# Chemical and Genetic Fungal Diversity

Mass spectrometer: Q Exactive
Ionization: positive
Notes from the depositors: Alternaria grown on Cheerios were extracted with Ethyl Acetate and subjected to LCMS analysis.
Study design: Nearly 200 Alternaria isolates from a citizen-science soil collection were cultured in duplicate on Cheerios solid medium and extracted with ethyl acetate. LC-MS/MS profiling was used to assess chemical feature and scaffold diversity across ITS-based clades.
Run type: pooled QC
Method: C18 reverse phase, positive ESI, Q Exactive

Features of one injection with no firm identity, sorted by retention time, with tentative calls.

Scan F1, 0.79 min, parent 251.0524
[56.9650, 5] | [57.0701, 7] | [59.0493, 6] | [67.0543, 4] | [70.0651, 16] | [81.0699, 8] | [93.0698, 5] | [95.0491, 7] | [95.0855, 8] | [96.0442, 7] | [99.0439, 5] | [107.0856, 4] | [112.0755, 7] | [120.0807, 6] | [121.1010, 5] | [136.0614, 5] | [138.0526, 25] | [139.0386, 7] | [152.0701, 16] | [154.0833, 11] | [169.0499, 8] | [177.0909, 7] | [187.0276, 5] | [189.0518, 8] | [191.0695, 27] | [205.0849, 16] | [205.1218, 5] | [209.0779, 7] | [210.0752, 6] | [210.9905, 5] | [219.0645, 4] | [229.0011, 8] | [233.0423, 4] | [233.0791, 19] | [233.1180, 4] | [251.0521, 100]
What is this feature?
Mass differences fit H2O to 233.0423. Low-mass fragments fit 139.0386 C7H7O3+, 136.0614 C5H6N5+, 99.0439 C5H7O2+, 96.0442 C5H6NO+, 95.0855 C7H11+, 95.0491 C6H7O+, 93.0698 C7H9+, 81.0699 C6H9+, 70.0651 C4H8N+, 67.0543 C5H7+, 59.0493 C3H7O+, 57.0701 C4H9+. Possible markers: 136.0614 (protonated adenine), 70.0651 (proline immonium). No formula scored well. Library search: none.

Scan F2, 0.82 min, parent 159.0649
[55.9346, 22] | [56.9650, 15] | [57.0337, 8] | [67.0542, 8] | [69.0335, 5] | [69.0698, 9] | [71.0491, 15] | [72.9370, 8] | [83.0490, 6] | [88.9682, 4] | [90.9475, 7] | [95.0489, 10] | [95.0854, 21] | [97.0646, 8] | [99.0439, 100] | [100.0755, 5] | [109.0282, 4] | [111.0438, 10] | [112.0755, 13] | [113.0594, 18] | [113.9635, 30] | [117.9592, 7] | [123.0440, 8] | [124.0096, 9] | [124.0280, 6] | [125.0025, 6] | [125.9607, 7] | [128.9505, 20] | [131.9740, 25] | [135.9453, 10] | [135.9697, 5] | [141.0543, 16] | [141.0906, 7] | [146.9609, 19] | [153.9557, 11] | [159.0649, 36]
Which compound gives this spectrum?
C7H11O4+; most likely C7H10O4 as [M+H]+. No structure assigned.

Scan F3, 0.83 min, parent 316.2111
[57.0701, 2] | [81.0696, 2] | [83.0854, 2] | [84.0805, 3] | [85.0646, 5] = C5H9O+ | [86.0961, 1] | [99.0438, 2] | [102.0911, 4] = C5H12NO+ | [115.0385, 3] = C5H7O3+ | [116.0703, 4] = C5H10NO2+ | [116.1067, 1] | [123.1165, 4] = C9H15+ | [144.0652, 2] | [159.0648, 16] = C7H11O4+ | [169.0470, 2] | [170.0495, 2] | [176.0913, 23] = C7H14NO4+ | [184.1691, 2] | [196.0421, 2] | [216.1225, 80] = C10H18NO4+ | [217.1257, 4] | [242.0472, 3] | [252.0681, 1] | [260.1490, 2] | [298.0979, 4] | [316.2108, 100] = C16H30NO5+ (precursor)
Identity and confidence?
[M+H]+ of C16H29NO5; best candidate, uncertain: COC(=O)CCC(=O)OCCN1C(C)(C)CC(O)CC1(C)C. (p = 0.65).
Possible structures for C16H29NO5 [M+H]+ (probability): COC(=O)CCC(=O)OCCN1C(C)(C)CC(O)CC1(C)C, p=0.65 | C=C(CC(=O)OC)OOCCN1C(C)(C)CC(O)CC1(C)C, p=0.06 | COC(=O)CCC(=O)OCCN1C(C)(C)CCC(O)C1(C)C, p=0.03 | not listed, p=0.26

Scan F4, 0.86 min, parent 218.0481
[55.0544, 5] = C4H7+ | [70.0651, 21] = C4H8N+ | [85.0282, 6] = C4H5O2+ | [87.0076, 8] = C3H3O3+ | [87.0261, 33] = C4H7S+ | [93.0699, 5] = C7H9+ | [95.0490, 8] = C6H7O+ | [101.0597, 13] = C5H9O2+ | [104.0340, 23] = C3H6NO3+ | [104.0526, 56] = C4H10NS+ | [113.0594, 9] = C6H9O2+ | [121.0645, 12] = C8H9O+ (H3NO3S lost) | [123.0438, 6] = C7H7O2+ (CH5NO2S lost) | [128.9505, 15] | [132.0475, 100] = C5H10NOS+ (C3H2O3 lost) | [135.0801, 7] | [137.0596, 31] = C8H9O2+ (H3NO2S lost) | [139.0745, 6] = C8H11O2+ (HNO2S lost) | [146.9609, 14] = C3HNO4S+• | [153.0905, 5] | [155.0704, 5] = C8H11O3+ (HNOS lost) | [156.0652, 46] = C7H10NO3+ (CH2OS lost) | [158.0599, 12] | [172.0422, 9] = C7H10NO2S+ (CH2O2 lost) | [176.9715, 69] | [177.0523, 15] | [181.0854, 9] | [183.0649, 12] | [183.1013, 5] | [190.0528, 45] = C7H12NO3S+ (CO lost) | [191.0697, 6] | [194.9822, 36] | [199.0962, 5] | [200.0372, 33] = C8H10NO3S+ (H2O lost) | [201.0545, 7] | [218.0475, 28] = C8H12NO4S+ (precursor)
Which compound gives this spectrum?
Tentative composition C8H12NO4S+. (p = 0.78)

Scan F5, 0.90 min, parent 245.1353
[57.0701, 1] | [70.0650, 1] | [109.0281, 1] | [139.0725, 5] | [144.1016, 1] | [151.0724, 39] | [153.0883, 2] | [155.0696, 1] | [163.0724, 10] = C6H7N6+ (C2H10O3 lost) | [165.0880, 100] = C6H9N6+ (C2H8O3 lost) | [166.0923, 3] | [176.9715, 3] | [181.0830, 9] = C6H9N6O+ (C2H8O2 lost) | [183.0987, 6] = C6H11N6O+ (C2H6O2 lost) | [188.0702, 3] | [194.9823, 1] | [195.0985, 71] = C7H11N6O+ (CH6O2 lost) | [196.1019, 3] | [199.1088, 2] | [204.9662, 1] | [213.1090, 5] = C7H13N6O2+ (CH4O lost) | [227.1247, 22] = C8H15N6O2+ (H2O lost) | [228.1263, 1] | [245.1330, 2] = C8H17N6O3+ (precursor)
What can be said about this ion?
C8H17N6O3+; most likely C8H16N6O3 as [M+H]+. No structure assigned. (p = 0.70).
Possible structures for C8H16N6O3 [M+H]+ (probability): COCNc1nc(NCO)nc(NCOC)n1, p=0.30 | COCN(COC)c1nc(N)nc(NCO)n1, p=0.18 | not listed, p=0.52

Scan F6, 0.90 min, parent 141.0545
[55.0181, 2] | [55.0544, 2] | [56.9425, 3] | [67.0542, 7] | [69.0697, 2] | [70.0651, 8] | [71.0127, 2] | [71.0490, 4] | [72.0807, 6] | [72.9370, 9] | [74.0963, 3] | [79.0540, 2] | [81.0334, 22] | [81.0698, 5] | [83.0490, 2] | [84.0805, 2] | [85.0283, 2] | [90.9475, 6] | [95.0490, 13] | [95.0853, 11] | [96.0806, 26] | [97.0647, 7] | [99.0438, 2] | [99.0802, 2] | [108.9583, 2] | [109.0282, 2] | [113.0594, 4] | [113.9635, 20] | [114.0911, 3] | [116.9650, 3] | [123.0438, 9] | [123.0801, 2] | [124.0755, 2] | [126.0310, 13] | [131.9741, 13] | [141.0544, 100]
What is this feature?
Mass differences fit H2O to 123.0438, CO2 to 97.0647, CH2O2 to 95.0490, C2H4O2 to 81.0334. Low-mass fragments fit 123.0438 C7H7O2+, 113.0594 C6H9O2+, 109.0282 C6H5O2+, 99.0438 C5H7O2+, 97.0647 C6H9O+, 95.0490 C6H7O+, 85.0283 C4H5O2+, 83.0490 C5H7O+, 81.0698 C6H9+, 81.0334 C5H5O+, 79.0540 C6H7+, 74.0963 C4H12N+, 71.0490 C4H7O+, 71.0127 C3H3O2+, 69.0697 C5H9+, 67.0542 C5H7+, 55.0544 C4H7+, 55.0181 C3H3O+. No formula scored well. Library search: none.

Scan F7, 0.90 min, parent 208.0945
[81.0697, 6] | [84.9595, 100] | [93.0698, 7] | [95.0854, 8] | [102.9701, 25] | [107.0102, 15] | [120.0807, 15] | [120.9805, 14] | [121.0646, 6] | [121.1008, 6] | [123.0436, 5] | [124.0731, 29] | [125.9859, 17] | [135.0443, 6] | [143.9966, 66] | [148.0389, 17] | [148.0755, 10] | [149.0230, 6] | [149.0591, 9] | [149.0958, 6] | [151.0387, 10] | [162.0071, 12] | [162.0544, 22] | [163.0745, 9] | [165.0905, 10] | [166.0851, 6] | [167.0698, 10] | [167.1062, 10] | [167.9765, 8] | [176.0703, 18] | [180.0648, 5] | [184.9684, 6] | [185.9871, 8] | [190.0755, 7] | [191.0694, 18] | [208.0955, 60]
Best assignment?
Low-mass fragments fit 123.0436 C7H7O2+, 121.1008 C9H13+, 95.0854 C7H11+, 93.0698 C7H9+, 81.0697 C6H9+. No formula scored well. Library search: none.

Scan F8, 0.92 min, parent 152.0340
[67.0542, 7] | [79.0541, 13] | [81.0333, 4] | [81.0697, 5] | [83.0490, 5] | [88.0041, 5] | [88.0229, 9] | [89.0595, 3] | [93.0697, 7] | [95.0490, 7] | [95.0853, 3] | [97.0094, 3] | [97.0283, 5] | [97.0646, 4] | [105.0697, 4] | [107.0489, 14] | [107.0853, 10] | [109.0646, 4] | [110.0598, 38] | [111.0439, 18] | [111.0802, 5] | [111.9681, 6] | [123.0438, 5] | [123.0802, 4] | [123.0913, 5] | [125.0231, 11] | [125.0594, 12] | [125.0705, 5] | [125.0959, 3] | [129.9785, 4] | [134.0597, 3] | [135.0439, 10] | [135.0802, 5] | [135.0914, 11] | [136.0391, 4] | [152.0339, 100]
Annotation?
Mass differences fit HCN to 125.0231. Low-mass fragments fit 125.0231 C6H5O3+, 97.0283 C5H5O2+, 89.0595 C4H9O2+, 81.0333 C5H5O+. No formula scored well. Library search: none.

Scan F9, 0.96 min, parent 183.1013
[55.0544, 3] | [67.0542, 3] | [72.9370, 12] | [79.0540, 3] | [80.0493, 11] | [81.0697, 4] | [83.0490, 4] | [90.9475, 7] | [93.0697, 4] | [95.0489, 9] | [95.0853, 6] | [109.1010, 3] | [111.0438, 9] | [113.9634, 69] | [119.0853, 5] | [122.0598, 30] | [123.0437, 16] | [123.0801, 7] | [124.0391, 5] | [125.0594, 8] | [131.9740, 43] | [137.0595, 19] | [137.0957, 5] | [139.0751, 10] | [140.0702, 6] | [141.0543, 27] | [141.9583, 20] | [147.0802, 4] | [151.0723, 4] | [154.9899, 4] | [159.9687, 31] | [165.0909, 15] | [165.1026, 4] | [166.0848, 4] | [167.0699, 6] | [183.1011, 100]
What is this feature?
C10H15O3+; most likely C10H14O3 as [M+H]+. No structure assigned. Some main peaks are unassigned, so the spectrum may be mixed.

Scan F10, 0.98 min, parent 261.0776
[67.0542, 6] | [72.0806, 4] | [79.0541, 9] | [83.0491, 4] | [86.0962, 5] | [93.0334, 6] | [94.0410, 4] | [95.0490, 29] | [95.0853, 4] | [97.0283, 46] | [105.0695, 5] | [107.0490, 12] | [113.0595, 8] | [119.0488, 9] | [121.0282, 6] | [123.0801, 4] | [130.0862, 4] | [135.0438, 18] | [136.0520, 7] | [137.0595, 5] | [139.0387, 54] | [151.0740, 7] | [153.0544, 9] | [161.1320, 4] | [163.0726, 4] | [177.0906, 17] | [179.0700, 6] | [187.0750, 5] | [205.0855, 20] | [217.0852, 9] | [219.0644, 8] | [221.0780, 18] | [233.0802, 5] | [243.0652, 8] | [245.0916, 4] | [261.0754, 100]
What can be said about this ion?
Candidate ion formulas, none certain: C11H17O5S+ 0.58. If right, neutral C11H16O5S, [M+H]+. If C11H17O5S+: fragment formulas: 179.0700 C10H11O3+, 177.0906 C11H13O2+, 153.0544 C8H9O3+, 151.0740 C9H11O2+, 139.0387 C7H7O3+, 137.0595 C8H9O2+, 135.0438 C8H7O2+, 123.0801 C8H11O+, 121.0282 C7H5O2+, 119.0488 C8H7O+, 113.0595 C6H9O2+, 107.0490 C7H7O+, 105.0695 C8H9+, 97.0283 C5H5O2+, 95.0853 C7H11+, 95.0490 C6H7O+, 93.0334 C6H5O+, 83.0491 C5H7O+, 79.0541 C6H7+, 67.0542 C5H7+. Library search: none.

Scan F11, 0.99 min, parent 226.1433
[69.0698, 2] | [71.0128, 2] | [81.0698, 3] | [84.9595, 4] | [86.0962, 2] | [89.0232, 4] = C3H5O3+ | [90.9766, 2] | [95.0854, 3] | [97.0646, 7] = C6H9O+ | [101.0596, 2] | [109.1011, 2] | [110.0599, 35] = C6H8NO+ | [111.0632, 2] | [112.0755, 15] = C6H10NO+ | [115.0752, 3] | [121.1010, 2] | [123.0437, 2] | [124.0393, 3] | [126.0548, 4] = C6H8NO2+ | [136.0391, 3] | [139.0751, 2] | [143.9965, 3] | [151.0725, 8] | [161.9694, 4] | [162.0070, 8] | [163.0725, 47] | [165.0881, 40] | [167.0697, 6] = C9H11O3+ (C3H9N lost) | [180.0646, 6] | [181.0855, 100] = C10H13O3+ (C2H7N lost) | [182.0896, 7] | [184.0968, 3] | [195.0985, 33] | [208.0960, 3] | [208.1330, 4] | [226.1396, 6]
What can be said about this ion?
C12H20NO3+; most likely C12H19NO3 as [M+H]+. No structure assigned. (p = 0.76)

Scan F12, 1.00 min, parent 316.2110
[57.0701, 2] | [81.0697, 1] | [83.0854, 1] | [84.0806, 2] | [85.0646, 4] = C5H9O+ | [99.0438, 2] | [102.0911, 3] = C5H12NO+ | [115.0386, 3] = C5H7O3+ | [123.1166, 3] = C9H15+ | [144.0652, 2] | [159.0648, 14] = C7H11O4+ | [176.0913, 20] = C7H14NO4+ | [177.0950, 1] | [184.1692, 1] | [216.1225, 71] = C10H18NO4+ | [217.1259, 5] | [260.1490, 1] | [316.2108, 100] = C16H30NO5+ (precursor)
Annotation?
[M+H]+ of C16H29NO5; best candidate, uncertain: COC(=O)CCC(=O)OCCN1C(C)(C)CC(O)CC1(C)C. (p = 0.66).
Possible structures for C16H29NO5 [M+H]+ (probability): COC(=O)CCC(=O)OCCN1C(C)(C)CC(O)CC1(C)C, p=0.66 | C=C(CC(=O)OC)OOCCN1C(C)(C)CC(O)CC1(C)C, p=0.06 | COC(=O)CCC(=O)OCCN1C(C)(C)CCC(O)C1(C)C, p=0.03 | not listed, p=0.25

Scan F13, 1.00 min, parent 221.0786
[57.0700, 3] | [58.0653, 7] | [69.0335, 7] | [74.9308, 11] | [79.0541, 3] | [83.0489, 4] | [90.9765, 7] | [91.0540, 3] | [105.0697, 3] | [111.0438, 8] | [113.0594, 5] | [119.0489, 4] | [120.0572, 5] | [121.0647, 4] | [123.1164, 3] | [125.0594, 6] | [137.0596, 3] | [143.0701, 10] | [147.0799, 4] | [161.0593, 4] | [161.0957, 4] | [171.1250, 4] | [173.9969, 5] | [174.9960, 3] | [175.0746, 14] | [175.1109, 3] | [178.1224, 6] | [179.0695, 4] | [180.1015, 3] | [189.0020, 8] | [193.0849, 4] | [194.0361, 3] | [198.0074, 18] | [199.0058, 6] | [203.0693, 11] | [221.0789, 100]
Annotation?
Tentative composition C10H14NaO4+. This ion alone may not settle the call.

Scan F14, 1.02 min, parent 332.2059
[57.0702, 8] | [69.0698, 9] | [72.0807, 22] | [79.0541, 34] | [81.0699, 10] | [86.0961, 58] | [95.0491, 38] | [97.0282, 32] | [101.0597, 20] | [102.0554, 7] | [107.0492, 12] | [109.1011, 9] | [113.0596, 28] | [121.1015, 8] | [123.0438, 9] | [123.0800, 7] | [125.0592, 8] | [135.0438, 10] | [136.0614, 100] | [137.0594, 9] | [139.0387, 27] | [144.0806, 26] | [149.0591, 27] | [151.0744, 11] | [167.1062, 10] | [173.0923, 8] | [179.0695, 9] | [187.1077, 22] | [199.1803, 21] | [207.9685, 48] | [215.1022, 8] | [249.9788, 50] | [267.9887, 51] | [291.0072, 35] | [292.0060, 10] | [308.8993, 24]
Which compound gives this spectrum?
Tentative composition C16H30NO6+. This scan alone may not settle the call.

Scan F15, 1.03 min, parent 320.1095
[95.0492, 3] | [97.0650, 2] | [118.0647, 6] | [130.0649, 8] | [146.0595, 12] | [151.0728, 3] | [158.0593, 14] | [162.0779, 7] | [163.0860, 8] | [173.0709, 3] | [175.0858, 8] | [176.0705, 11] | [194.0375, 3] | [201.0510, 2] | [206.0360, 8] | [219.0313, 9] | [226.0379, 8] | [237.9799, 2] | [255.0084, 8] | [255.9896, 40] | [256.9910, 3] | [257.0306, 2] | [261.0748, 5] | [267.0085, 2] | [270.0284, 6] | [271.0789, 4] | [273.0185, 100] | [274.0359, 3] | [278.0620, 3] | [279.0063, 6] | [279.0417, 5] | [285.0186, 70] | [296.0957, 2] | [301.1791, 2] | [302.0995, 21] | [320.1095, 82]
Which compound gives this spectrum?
Tentative composition C14H19NNaO6+. This scan alone may not settle the call. Some main peaks are unassigned, so the spectrum may be mixed.

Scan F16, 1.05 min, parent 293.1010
[69.0334, 3] | [81.0697, 2] | [84.0442, 3] | [95.0490, 2] | [95.0856, 2] | [101.0595, 3] | [126.0545, 5] | [136.0755, 3] | [165.0545, 3] | [168.0653, 3] | [182.0810, 3] | [191.1056, 2] | [194.0841, 3] | [197.0592, 3] | [201.0907, 5] = C13H13O2+ (C2H4O4 lost) | [203.1066, 3] | [211.0747, 4] | [213.0907, 7] = C14H13O2+ (CH4O4 lost) | [215.0695, 2] | [219.0648, 2] | [226.0387, 4] | [229.0864, 21] = C14H13O3+ (CH2O2 + H2O lost) | [229.1554, 2] | [231.1008, 5] = C14H15O3+ (CH2O3 lost) | [239.0703, 6] = C15H11O3+ (3 H2O lost) | [243.0642, 3] | [247.1048, 2] | [251.0515, 9] | [257.0802, 100] = C15H13O4+ (2 H2O lost) | [258.0842, 7] | [270.0405, 4] | [271.0493, 3] | [275.0910, 34] = C15H15O5+ (H2O lost) | [276.0939, 4] | [288.0526, 4] | [293.1047, 14] = C15H17O6+ (precursor)
Which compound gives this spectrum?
[M+H]+ of C15H16O6, probably Altenuene, COc1cc(O)c2c(c1)C1=CC(O)C(O)CC1(C)OC2=O. (p = 0.90).
Possible structures for C15H16O6 [M+H]+ (probability): Altenuene, COc1cc(O)c2c(c1)C1=CC(O)C(O)CC1(C)OC2=O, p=0.90 | not listed, p=0.10
